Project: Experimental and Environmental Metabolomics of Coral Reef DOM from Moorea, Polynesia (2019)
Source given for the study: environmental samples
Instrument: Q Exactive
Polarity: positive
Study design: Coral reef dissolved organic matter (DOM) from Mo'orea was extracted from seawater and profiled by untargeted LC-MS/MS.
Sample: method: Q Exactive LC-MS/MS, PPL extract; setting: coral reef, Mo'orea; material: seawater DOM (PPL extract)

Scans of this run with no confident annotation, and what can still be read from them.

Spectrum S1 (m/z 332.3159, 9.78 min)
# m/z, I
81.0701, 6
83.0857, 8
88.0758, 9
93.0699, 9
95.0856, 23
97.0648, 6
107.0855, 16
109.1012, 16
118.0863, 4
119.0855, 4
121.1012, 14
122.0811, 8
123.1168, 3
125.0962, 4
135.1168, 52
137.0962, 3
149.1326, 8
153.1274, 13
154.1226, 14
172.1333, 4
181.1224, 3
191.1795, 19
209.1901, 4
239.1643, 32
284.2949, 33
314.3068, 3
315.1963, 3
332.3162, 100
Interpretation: Tentative composition C19H42NO3+. This scan alone may not settle the call.

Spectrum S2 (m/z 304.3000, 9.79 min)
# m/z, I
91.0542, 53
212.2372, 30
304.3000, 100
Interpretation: Benzododecinium, CCCCCCCCCCCC[N+](C)(C)Cc1ccccc1 or a close isomer (C21H38N, [M]+).
Possible structures for C21H38N [M]+ (probability): Benzododecinium, CCCCCCCCCCCC[N+](C)(C)Cc1ccccc1 (97%); not listed (3%)

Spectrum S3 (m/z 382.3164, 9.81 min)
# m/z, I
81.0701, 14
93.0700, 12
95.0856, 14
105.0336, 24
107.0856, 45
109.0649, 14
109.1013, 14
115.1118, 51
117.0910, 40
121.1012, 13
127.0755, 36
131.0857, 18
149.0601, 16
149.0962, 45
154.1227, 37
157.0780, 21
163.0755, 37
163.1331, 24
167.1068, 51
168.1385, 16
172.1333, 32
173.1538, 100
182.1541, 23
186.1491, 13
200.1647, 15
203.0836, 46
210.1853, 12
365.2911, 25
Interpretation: Losses from the precursor: NH3 to 365.2911. Tentative composition C19H44NO6+. This scan alone may not settle the call.

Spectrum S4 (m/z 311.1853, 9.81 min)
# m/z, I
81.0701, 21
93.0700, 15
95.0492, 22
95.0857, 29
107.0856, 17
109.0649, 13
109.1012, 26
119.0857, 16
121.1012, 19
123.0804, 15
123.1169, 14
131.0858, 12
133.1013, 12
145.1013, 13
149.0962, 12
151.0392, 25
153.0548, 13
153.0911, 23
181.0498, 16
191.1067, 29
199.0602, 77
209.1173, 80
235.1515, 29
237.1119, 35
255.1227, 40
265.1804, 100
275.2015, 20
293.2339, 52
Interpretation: Losses from the precursor: CH2O2 to 265.1804, C4H8 to 255.1227. Fragment formulas: 265.1804 C16H25O3+, 209.1173 C12H17O3+. Ion C17H27O5+, likely [M+H]+ of C17H26O5; structure open.

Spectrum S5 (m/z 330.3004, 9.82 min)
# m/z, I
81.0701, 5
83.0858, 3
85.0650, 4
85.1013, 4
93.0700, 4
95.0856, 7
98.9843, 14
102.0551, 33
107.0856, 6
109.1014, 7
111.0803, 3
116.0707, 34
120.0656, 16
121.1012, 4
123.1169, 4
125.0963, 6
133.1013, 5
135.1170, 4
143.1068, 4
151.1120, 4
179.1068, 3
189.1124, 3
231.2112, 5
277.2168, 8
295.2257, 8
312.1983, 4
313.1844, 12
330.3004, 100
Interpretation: [M+H]+ of C19H39NO3; a weak lead is CCCCCCCCCCCCCCCNC(C(=O)O)C(C)O or something close to it.
Possible structures for C19H39NO3 [M+H]+ (probability): CCCCCCCCCCCCCCCNC(C(=O)O)C(C)O (52%); not listed (48%)

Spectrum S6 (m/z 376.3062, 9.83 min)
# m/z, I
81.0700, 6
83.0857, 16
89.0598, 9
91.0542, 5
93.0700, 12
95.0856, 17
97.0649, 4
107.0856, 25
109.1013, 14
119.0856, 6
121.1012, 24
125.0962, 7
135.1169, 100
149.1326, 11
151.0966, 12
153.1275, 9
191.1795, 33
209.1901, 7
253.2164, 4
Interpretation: Ion C20H42NO5+, likely [M+NH4]+ of C20H38O5; structure open.

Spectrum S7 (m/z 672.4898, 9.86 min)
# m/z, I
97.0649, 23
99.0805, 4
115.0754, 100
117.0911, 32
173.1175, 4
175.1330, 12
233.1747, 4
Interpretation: Ion C33H70NO12+, likely [M+NH4]+ of C33H66O12; structure open.
Possible structures for C33H66O12 [M+NH4]+ (probability): CC(O)COC(C)COC(C)COC(C)COC(C)COC(C)COC(C)COC(C)COC(C)COC(C)COCC1CO1 (in silico) (13%); not listed (87%)

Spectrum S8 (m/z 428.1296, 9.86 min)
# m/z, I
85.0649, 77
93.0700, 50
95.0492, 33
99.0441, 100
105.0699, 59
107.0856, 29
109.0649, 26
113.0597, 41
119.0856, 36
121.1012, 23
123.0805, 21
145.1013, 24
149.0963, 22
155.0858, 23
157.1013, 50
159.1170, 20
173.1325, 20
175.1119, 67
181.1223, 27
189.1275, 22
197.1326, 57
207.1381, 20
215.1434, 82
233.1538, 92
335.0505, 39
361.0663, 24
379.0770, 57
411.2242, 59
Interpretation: By mass alone: 157.1013 C12H13+, 105.0699 C8H9+, 99.0441 C5H7O2+, 93.0700 C7H9+, 85.0649 C5H9O+. Tentative formulas, best first: C17H22N3O10+ 0.72. The first would be C17H21N3O10 as [M+H]+. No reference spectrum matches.

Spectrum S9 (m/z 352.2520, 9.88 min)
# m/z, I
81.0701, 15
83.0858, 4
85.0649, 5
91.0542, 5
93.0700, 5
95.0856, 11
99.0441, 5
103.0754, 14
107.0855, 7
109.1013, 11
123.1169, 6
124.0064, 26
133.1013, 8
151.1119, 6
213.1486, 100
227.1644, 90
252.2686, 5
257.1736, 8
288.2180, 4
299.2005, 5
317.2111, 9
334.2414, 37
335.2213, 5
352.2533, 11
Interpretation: Losses from the precursor: H2O to 334.2414. Assigned ions: 334.2414 C17H36NO3S+, 124.0064 C2H6NO3S+, 103.0754 C5H11O2+, 81.0701 C6H9+. Ion C17H38NO4S+, likely [M+H]+ of C17H37NO4S; structure open. Some main peaks are unassigned, so the spectrum may be mixed.

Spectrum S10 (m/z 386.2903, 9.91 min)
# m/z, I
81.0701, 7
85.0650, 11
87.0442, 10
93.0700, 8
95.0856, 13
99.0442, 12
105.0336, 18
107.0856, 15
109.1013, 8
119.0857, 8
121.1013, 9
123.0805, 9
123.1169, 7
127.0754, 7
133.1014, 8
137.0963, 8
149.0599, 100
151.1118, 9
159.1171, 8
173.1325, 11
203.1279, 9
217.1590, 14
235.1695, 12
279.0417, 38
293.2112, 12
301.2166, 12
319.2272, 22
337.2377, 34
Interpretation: Tentative composition C21H40NO5+.

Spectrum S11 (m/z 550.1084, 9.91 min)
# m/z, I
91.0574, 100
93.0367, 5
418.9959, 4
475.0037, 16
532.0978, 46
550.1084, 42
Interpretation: Losses from the precursor: H2O to 532.0978. Tentative formulas, best first: C28H25NO7PS+ 0.69; C17H28NO17S+ 0.28. The first would be C28H24NO7PS as [M+H]+. If C28H25NO7PS+: fragment formulas: 532.0978 C28H23NO6PS+, 93.0367 C3H9OS+, 91.0574 C4H11S+. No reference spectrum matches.

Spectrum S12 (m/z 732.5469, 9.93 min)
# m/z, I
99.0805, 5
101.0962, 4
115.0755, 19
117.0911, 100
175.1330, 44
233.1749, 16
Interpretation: Likely PPG (12), CC(O)COC(C)COC(C)COC(C)COC(C)COC(C)COC(C)COC(C)COC(C)COC(C)COC(C)COC(C)CO (C36H74O13, [M+NH4]+).
Possible structures for C36H74O13 [M+NH4]+ (probability): PPG (12), CC(O)COC(C)COC(C)COC(C)COC(C)COC(C)COC(C)COC(C)COC(C)COC(C)COC(C)COC(C)CO (89%); not listed (11%)

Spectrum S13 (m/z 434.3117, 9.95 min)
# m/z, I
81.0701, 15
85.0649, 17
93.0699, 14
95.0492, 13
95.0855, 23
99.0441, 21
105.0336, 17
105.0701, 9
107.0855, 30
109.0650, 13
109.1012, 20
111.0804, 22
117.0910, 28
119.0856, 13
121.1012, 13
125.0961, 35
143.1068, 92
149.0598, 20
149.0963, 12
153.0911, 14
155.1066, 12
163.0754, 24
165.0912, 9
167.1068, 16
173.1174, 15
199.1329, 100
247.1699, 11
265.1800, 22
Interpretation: Assigned ions: 199.1329 C11H19O3+, 163.0754 C10H11O2+, 143.1068 C8H15O2+, 125.0961 C8H13O+, 117.0910 C6H13O2+, 107.0855 C8H11+. Ion C22H44NO7+, likely [M+NH4]+ of C22H40O7; structure open.

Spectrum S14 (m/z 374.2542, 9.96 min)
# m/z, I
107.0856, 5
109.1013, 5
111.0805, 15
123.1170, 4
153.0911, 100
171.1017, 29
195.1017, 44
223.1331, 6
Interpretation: Ion C19H36NO6+, likely [M+NH4]+ of C19H32O6; structure open.

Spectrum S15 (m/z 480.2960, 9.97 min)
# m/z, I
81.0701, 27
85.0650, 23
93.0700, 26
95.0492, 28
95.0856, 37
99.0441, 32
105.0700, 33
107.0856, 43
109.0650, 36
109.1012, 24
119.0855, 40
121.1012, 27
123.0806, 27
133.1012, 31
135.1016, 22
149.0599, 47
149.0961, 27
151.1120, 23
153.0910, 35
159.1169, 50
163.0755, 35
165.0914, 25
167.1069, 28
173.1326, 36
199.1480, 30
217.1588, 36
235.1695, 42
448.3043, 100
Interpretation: Peaks explained: 235.1695 C15H23O2+, 159.1169 C12H15+, 149.0599 C9H9O2+, 107.0856 C8H11+. Ion formula C26H42NO7+; adduct and structure open.

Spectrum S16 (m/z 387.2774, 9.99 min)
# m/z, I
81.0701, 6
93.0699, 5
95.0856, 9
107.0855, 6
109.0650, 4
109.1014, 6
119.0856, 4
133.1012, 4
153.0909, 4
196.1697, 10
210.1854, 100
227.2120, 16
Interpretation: By mass alone: 109.1014 C8H13+, 107.0855 C8H11+, 95.0856 C7H11+, 93.0699 C7H9+, 81.0701 C6H9+. Tentative formulas, best first: C21H40ClN2O2+ 0.13. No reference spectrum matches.

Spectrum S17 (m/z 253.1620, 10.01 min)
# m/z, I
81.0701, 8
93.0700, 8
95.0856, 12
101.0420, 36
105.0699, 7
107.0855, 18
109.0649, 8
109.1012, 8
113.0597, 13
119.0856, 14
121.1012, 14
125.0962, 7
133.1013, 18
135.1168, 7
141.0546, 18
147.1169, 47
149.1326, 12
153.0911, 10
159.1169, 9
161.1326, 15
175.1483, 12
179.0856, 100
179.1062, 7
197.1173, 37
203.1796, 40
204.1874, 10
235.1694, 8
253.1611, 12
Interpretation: Tentative composition C15H25OS+. This scan alone may not settle the call.

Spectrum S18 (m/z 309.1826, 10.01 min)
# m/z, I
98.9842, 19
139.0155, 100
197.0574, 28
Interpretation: Main product ions: 197.0574 C6H14O5P+, 139.0155 C3H8O4P+. Tentative composition C14H30O5P+.

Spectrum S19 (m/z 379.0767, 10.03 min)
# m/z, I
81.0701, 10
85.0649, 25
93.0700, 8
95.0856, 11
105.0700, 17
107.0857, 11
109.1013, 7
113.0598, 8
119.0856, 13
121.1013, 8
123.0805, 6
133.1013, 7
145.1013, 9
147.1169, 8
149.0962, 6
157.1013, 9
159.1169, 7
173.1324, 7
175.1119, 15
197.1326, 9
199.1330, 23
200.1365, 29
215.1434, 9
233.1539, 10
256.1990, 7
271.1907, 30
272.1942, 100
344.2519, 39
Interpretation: By mass alone: 119.0856 C9H11+, 107.0857 C8H11+, 105.0700 C8H9+, 95.0856 C7H11+, 85.0649 C5H9O+. Formula: undetermined. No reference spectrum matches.
